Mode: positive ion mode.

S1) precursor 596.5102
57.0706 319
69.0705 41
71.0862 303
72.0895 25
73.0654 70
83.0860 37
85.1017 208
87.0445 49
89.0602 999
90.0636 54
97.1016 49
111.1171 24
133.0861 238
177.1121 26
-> By mass alone: 89.0602 C4H9O2+, 85.1017 C6H13+, 73.0654 C4H9O+, 71.0862 C5H11+. Possible markers: 89.0602 (polyethylene glycol unit). No formula scored well. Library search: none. Observed at 8.7 min.

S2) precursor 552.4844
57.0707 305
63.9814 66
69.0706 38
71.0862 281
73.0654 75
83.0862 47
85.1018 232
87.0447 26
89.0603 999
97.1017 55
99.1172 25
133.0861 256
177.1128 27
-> By mass alone: 97.1017 C7H13+, 89.0603 C4H9O2+, 85.1018 C6H13+, 73.0654 C4H9O+, 71.0862 C5H11+. Possible markers: 89.0603 (polyethylene glycol unit). No formula scored well. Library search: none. Observed at 8.7 min.

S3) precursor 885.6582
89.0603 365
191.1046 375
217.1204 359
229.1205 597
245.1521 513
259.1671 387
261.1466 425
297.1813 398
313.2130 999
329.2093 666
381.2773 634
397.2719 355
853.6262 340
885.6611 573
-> By mass alone: 89.0603 C4H9O2+. Possible markers: 89.0603 (polyethylene glycol unit). No formula scored well. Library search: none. Observed at 8.7 min.

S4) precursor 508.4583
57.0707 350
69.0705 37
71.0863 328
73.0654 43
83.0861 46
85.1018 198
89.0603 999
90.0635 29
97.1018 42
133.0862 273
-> By mass alone: 89.0603 C4H9O2+, 85.1018 C6H13+, 71.0863 C5H11+. Possible markers: 89.0603 (polyethylene glycol unit). No formula scored well. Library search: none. Observed at 8.7 min.

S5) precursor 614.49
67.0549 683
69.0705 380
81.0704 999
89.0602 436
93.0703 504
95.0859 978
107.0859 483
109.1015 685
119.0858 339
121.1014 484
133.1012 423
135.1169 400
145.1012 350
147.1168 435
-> By mass alone: 147.1168 C11H15+, 145.1012 C11H13+, 119.0858 C9H11+, 109.1015 C8H13+, 107.0859 C8H11+, 95.0859 C7H11+, 93.0703 C7H9+, 89.0602 C4H9O2+, 81.0704 C6H9+, 69.0705 C5H9+, 67.0549 C5H7+. Possible markers: 89.0602 (polyethylene glycol unit). No formula scored well. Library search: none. Observed at 8.7 min.

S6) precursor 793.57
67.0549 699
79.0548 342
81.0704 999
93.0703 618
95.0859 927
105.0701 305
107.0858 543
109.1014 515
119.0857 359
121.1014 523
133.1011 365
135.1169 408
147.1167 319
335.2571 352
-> By mass alone: 147.1167 C11H15+, 119.0857 C9H11+, 109.1014 C8H13+, 107.0858 C8H11+, 105.0701 C8H9+, 95.0859 C7H11+, 93.0703 C7H9+, 81.0704 C6H9+, 79.0548 C6H7+, 67.0549 C5H7+. No formula scored well. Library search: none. Observed at 8.7 min.

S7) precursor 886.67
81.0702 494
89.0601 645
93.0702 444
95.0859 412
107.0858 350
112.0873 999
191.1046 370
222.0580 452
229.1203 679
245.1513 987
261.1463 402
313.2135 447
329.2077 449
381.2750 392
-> By mass alone: 112.0873 C5H10N3+, 107.0858 C8H11+, 95.0859 C7H11+, 93.0702 C7H9+, 89.0601 C4H9O2+, 81.0702 C6H9+. Possible markers: 89.0601 (polyethylene glycol unit). No formula scored well. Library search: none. Observed at 8.7 min.

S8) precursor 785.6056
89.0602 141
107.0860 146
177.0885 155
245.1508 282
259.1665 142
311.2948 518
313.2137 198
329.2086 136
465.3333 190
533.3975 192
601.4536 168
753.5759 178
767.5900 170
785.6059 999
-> By mass alone: 107.0860 C8H11+, 89.0602 C4H9O2+. Possible markers: 89.0602 (polyethylene glycol unit). No formula scored well. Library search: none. Observed at 8.7 min.

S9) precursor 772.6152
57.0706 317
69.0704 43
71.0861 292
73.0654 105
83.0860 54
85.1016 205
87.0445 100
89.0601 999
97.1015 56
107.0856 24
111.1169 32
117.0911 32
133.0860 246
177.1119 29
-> By mass alone: 97.1015 C7H13+, 89.0601 C4H9O2+, 87.0445 C4H7O2+, 85.1016 C6H13+, 83.0860 C6H11+, 73.0654 C4H9O+, 71.0861 C5H11+, 57.0706 C4H9+. Possible markers: 89.0601 (polyethylene glycol unit). No formula scored well. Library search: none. Observed at 8.8 min.

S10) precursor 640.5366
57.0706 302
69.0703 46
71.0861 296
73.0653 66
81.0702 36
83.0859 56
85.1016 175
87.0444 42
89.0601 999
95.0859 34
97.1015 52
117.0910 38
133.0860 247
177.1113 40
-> By mass alone: 97.1015 C7H13+, 89.0601 C4H9O2+, 85.1016 C6H13+, 83.0859 C6H11+, 73.0653 C4H9O+, 71.0861 C5H11+, 57.0706 C4H9+. Possible markers: 89.0601 (polyethylene glycol unit). No formula scored well. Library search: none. Observed at 8.8 min.

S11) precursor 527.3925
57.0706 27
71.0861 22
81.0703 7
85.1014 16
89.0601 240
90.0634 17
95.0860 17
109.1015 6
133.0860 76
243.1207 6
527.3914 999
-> By mass alone: 95.0860 C7H11+, 89.0601 C4H9O2+, 85.1014 C6H13+, 71.0861 C5H11+, 57.0706 C4H9+. Possible markers: 89.0601 (polyethylene glycol unit). No formula scored well. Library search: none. Observed at 8.8 min.

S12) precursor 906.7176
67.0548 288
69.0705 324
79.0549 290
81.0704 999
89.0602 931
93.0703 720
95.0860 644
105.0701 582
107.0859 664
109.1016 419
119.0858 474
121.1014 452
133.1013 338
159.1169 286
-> By mass alone: 159.1169 C12H15+, 119.0858 C9H11+, 109.1016 C8H13+, 107.0859 C8H11+, 105.0701 C8H9+, 95.0860 C7H11+, 93.0703 C7H9+, 89.0602 C4H9O2+, 81.0704 C6H9+, 79.0549 C6H7+, 69.0705 C5H9+, 67.0548 C5H7+. Possible markers: 89.0602 (polyethylene glycol unit). No formula scored well. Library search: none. Observed at 8.8 min.

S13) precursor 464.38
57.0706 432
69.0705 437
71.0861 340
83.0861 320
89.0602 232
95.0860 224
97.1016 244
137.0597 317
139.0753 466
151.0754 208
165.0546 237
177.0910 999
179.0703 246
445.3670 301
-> Ion formula probably C29H51O4+. What was isolated is the M+1 isotope of that ion. Observed at 8.8 min.

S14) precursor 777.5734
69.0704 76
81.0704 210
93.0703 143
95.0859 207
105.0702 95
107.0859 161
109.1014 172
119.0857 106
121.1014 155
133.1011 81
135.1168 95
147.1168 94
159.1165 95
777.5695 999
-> By mass alone: 147.1168 C11H15+, 119.0857 C9H11+, 109.1014 C8H13+, 107.0859 C8H11+, 105.0702 C8H9+, 95.0859 C7H11+, 93.0703 C7H9+, 81.0704 C6H9+, 69.0704 C5H9+. No formula scored well. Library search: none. Observed at 8.8 min.

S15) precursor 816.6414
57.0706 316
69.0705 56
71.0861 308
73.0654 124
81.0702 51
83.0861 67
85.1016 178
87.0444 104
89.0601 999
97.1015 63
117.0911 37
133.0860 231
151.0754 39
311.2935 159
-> By mass alone: 97.1015 C7H13+, 89.0601 C4H9O2+, 87.0444 C4H7O2+, 85.1016 C6H13+, 83.0861 C6H11+, 81.0702 C6H9+, 73.0654 C4H9O+, 71.0861 C5H11+, 69.0705 C5H9+, 57.0706 C4H9+. Possible markers: 89.0601 (polyethylene glycol unit). No formula scored well. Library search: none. Observed at 8.8 min.

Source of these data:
Sample origin: Euphorbiaceae
Mass spectrometer: Q-Exactive Plus
Preparation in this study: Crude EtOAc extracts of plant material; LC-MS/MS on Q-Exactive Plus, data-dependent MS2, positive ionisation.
Method: Q-Exactive Plus, ddMS2, positive mode
Extract: ethyl acetate
Material: plant crude extract
Setting: New Caledonia
Study: New Caledonian Euphorbiaceae part2
